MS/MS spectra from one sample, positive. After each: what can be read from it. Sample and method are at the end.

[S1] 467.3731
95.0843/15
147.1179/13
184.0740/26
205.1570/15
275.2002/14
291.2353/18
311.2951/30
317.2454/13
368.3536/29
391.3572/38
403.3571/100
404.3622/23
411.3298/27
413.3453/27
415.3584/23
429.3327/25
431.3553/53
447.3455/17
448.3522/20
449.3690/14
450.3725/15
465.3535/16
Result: Best ion formula, uncertain: C28H51O5+. tR 9.7 min.

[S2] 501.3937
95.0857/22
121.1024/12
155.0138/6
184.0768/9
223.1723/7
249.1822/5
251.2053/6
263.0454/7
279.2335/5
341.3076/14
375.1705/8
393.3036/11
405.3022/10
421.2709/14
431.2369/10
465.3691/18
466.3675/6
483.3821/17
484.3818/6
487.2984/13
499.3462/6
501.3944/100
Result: Losses from the precursor: H2O to 483.3821. Fragments with one fitting formula: 95.0857 C7H11+. Formula: undetermined. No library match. tR 9.7 min.

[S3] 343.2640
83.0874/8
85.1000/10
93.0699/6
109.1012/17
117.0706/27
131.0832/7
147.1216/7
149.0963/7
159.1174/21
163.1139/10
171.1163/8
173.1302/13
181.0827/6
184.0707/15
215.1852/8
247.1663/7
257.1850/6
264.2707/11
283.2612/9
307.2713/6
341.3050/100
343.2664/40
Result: The ion is C23H35O2+. This scan alone may not settle the call. Some main peaks are unassigned, so the spectrum may be mixed. tR 9.7 min.

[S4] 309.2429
81.0693/20 "C6H9+"
93.0687/6
95.0849/5 "C7H11+"
97.1018/6 "C7H13+"
109.1016/17 "C8H13+"
123.1159/6 "C9H15+"
125.0980/7
135.1182/5
147.1160/6 "C11H15+"
149.1339/5
151.1111/15 "C10H15O+"
161.1337/9
171.1185/6
203.1264/11
231.2144/6
241.1958/6 "C18H25+ loss of CH8O3"
249.2236/5
259.2049/6 "C18H27O+ loss of CH6O2"
277.2169/100 "C18H29O2+ loss of CH4O"
278.2189/19
307.2657/9
309.2408/12 "C19H33O3+ precursor"
Result: The ion is C19H33O3+. This scan alone may not settle the call. tR 9.7 min.

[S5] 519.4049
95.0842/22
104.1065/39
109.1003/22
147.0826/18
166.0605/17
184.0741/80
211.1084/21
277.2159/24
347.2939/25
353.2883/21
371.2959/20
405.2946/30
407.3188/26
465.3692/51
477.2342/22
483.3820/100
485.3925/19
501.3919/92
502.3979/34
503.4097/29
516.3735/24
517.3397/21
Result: Fragments with one fitting formula: 166.0605 C7H8N3O2+, 104.1065 C5H14NO+. Commonly read as 104.1065 (choline), though other structures fit. Formula: undetermined. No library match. tR 9.7 min.

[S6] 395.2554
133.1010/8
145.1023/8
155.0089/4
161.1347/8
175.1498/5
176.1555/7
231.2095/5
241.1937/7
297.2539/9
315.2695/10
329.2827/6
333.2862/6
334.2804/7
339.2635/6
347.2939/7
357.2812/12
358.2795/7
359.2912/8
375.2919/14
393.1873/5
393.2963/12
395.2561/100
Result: Fragments with one fitting formula: 133.1010 C10H13+. Formula: undetermined. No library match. tR 9.7 min.

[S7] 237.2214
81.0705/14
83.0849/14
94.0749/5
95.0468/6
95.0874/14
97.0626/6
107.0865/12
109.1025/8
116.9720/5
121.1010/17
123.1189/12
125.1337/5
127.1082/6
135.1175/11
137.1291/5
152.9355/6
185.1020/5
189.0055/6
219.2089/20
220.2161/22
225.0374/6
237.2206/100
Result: The ion is C16H29O+. tR 9.8 min.

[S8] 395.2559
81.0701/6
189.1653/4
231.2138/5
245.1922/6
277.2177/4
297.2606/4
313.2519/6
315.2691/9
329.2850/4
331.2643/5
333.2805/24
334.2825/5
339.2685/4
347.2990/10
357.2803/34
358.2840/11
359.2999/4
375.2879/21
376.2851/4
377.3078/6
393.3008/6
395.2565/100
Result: Fragments with one fitting formula: 81.0701 C6H9+. Formula: undetermined. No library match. tR 9.8 min.

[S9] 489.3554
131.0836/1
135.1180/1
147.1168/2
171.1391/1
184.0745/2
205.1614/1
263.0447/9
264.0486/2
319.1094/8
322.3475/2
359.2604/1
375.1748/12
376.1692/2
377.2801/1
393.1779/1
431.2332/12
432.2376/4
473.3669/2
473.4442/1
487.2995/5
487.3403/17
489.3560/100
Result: Best ion formula, uncertain: C30H49O5+. This scan alone may not settle the call. tR 9.8 min.

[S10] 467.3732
81.0705/7 "C6H9+"
95.0863/8 "C7H11+"
123.1191/6
133.1022/6 "C10H13+"
184.0734/9
263.2015/10 "C17H27O2+"
279.2362/8
291.2312/6 "C19H31O2+"
385.3493/6
389.3434/23
391.3565/10 "C26H47O2+ loss of C2H4O3"
403.3573/18 "C27H47O2+ loss of CH2O2 + H2O"
404.3635/7
413.3428/42 "C28H45O2+ loss of 3 H2O"
414.3484/11
415.3544/12
431.3535/100 "C28H47O3+ loss of 2 H2O"
432.3545/30
433.3560/9
447.3458/6
449.3637/27 "C28H49O4+ loss of H2O"
450.3643/9
Result: Best ion formula, uncertain: C28H51O5+. tR 9.8 min.

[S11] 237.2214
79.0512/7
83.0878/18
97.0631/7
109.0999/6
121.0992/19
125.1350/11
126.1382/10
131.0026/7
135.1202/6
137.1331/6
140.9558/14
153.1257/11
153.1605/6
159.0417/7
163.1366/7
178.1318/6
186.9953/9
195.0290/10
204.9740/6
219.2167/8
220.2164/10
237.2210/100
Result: Best ion formula, uncertain: C16H29O+. tR 9.8 min.

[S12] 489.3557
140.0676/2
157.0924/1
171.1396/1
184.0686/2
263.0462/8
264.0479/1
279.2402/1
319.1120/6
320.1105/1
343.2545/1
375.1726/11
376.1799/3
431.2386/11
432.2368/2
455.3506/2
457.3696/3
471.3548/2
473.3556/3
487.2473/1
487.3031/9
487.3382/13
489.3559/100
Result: Best ion formula, uncertain: C28H50NaO5+. The call may need more than this one scan. tR 9.8 min.

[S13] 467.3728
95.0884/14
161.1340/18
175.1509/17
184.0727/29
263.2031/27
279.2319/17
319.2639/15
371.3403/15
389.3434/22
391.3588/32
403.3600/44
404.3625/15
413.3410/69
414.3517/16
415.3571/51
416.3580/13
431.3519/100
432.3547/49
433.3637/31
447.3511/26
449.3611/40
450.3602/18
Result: Best ion formula, uncertain: C28H51O5+. tR 9.8 min.

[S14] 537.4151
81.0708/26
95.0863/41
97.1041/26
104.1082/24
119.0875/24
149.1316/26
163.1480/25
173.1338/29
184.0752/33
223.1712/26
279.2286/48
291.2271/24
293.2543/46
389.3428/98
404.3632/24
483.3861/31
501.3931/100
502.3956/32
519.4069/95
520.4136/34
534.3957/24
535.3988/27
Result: Losses from the precursor: 2 H2O to 501.3931. Fragments with one fitting formula: 163.1480 C12H19+. Formula: undetermined. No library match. tR 9.8 min.

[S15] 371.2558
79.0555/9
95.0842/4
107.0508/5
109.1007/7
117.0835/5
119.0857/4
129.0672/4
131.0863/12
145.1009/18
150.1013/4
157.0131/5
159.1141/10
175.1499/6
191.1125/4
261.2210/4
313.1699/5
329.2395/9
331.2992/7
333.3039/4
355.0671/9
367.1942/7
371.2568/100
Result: Best ion formula, uncertain: C22H36NaO3+. tR 9.9 min.

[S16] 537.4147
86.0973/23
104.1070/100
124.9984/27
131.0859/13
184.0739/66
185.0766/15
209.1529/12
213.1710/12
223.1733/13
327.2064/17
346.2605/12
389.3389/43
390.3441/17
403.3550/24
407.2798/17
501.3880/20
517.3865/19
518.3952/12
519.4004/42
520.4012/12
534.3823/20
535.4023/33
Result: Fragments with one fitting formula: 131.0859 C10H11+, 104.1070 C5H14NO+. Commonly read as 104.1070 (choline), though other structures fit. Formula: undetermined. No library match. tR 9.9 min.

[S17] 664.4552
86.0958/4
104.1066/1
125.0009/6
166.0630/1
184.0733/100
185.0753/4
186.0767/1
331.2238/2
333.2403/5
334.2448/1
357.2401/5 "C16H38O6P+"
358.2477/1
662.4307/1
664.4536/37 "C34H67NO9P+ precursor"
Result: Likely the lipid PC 26:1;O (C34H66NO9P, [M+H]+). tR 9.9 min.

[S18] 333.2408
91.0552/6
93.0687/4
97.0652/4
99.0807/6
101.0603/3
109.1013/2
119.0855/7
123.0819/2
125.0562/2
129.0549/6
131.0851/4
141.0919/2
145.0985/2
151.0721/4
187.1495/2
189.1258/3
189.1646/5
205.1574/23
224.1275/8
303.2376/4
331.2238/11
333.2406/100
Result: The ion is C19H34NaO3+. Another ion of the same compound would help confirm this. tR 9.9 min.

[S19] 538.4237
75.0448/1
86.0959/3 "C5H12N+"
95.0873/1
104.1071/49 "C5H14NO+"
105.1106/3
109.1007/1
125.0001/8 "C2H6O4P+"
166.0612/1
184.0739/22
185.0760/1
240.1008/1
389.3444/1
517.4016/1
518.3934/1
519.4061/1
520.4106/1
535.4050/1
536.4080/13
538.4246/100 "C28H61NO6P+ precursor"
Result: A weak lead: LPC O-20:0, C28H60NO6P, [M+H]+. tR 9.9 min.

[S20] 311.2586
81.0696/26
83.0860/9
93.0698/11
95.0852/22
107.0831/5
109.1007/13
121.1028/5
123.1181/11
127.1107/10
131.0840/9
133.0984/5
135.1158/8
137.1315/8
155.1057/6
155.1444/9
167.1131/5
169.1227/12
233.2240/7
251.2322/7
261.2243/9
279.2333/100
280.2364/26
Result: Ion C19H35O3+, likely [M+H]+ of C19H34O3; structure open. tR 9.9 min.

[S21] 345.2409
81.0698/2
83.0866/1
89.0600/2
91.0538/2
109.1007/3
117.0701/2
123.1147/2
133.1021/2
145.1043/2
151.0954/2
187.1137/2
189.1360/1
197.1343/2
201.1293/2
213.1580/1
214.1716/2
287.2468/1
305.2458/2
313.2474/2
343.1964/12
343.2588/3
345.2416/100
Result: Best ion formula, uncertain: C20H34NaO3+. Another ion of the same compound would help confirm this. tR 10.0 min.

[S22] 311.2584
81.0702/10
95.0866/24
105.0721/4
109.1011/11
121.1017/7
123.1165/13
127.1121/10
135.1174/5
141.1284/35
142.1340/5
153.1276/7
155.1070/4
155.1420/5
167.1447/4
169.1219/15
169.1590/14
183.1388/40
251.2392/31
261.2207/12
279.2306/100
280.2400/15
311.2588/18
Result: The ion is C19H35O3+. tR 10.0 min.

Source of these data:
Organism or sample type: Homo sapiens
MS platform: maXis 4G
Preparation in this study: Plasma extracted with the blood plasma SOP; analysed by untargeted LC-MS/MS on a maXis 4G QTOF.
Sample metadata: material: blood plasma; clinical group: healthy
Data set: Nobel twin study blood plasma
Tags: blood, serum, twins, NAFLD, Cirrhosis
